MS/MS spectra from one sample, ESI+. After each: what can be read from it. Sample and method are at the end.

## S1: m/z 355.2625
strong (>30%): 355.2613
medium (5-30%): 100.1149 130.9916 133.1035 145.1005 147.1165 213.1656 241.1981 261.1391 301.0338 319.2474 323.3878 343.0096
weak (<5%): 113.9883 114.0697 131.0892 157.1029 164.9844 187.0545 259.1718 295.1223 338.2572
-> Best ion formula, uncertain: C24H35O2+. Elutes at 3.9 min.

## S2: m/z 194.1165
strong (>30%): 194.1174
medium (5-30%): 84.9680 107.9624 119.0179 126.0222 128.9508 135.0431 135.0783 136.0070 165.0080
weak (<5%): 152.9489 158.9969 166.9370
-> Best ion formula, uncertain: C11H16NO2+. A better scan would help confirm this. Elutes at 3.5 min.

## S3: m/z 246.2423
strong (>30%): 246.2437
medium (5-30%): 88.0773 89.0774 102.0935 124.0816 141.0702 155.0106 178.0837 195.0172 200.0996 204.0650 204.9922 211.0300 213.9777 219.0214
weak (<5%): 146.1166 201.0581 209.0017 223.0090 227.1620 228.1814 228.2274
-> Best ion formula, uncertain: C14H32NO2+. Elutes at 3.9 min.

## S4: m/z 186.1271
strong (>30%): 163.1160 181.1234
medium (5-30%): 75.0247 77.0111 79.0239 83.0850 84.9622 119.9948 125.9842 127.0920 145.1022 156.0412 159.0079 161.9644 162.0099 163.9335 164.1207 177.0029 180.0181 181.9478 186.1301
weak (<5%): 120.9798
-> Low-mass fragments fit 145.1022 C11H13+. Elutes at 3.8 min.

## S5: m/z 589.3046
strong (>30%): 333.1785 343.1416 343.1664 [C19H23N2O4+] 405.1947 [C23H25N4O3+] 462.2003 [C26H28N3O5+] 462.2199 [C30H28N3O2+] 464.2187 465.2225 466.2328 [C26H32N3O5+] 587.2830 589.3071 [C33H41N4O6+ precursor]
medium (5-30%): 344.1638 [C23H22NO2+] 346.1827 [C23H24NO2+] 347.1966 [C19H27N2O4+] 393.1893 411.1909 [C23H27N2O5+] 413.0450 428.9162 463.2040 [C30H27N2O3+] 467.2304 530.0516 539.9603
-> Likely formula C33H40N4O6 ([M+H]+, ion C33H41N4O6+). A better scan would help confirm this. Elutes at 4.0 min.
Ranked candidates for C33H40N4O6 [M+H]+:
  C=CC1=C(C)C(CC2=NC(=Cc3[nH]c(CC4NC(=O)C(C)=C4CC)c(C)c3CCC(=O)O)C(CCC(=O)O)=C2C)NC1=O (0.31)
  C=CC1=C(C)C(=O)NC1CC1=NC(=Cc2[nH]c(CC3NC(=O)C(CC)=C3C)c(C)c2CCC(=O)O)C(CCC(=O)O)=C1C (0.03)
  other (0.66)

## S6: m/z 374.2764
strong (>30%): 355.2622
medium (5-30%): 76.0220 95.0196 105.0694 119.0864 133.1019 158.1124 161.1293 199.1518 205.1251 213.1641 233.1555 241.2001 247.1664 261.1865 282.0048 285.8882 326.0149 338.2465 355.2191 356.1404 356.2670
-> Low-mass fragments fit 133.1019 C10H13+, 119.0864 C9H11+. Elutes at 3.9 min.

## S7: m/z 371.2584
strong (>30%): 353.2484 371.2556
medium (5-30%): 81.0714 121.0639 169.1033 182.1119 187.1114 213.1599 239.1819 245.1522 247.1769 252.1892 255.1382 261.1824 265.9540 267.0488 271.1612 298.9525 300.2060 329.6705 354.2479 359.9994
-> Best ion formula, uncertain: C24H35O3+. Elutes at 3.6 min.

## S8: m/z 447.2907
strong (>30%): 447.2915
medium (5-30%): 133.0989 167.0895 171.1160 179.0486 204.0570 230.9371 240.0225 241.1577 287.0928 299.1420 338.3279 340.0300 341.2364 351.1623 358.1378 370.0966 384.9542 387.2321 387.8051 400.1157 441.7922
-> Best ion formula, uncertain: C21H44NaO8+. Another ion of the same compound would help confirm this. Elutes at 3.9 min.

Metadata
Organism or sample type: Homo sapiens
Instrument: impact
Method: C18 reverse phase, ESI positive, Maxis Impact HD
Clinical group: healthy
Extract: ethanol-water (9:1)
Material: feces
Time: day 2
Data set: Malawi Legume Study
Accession: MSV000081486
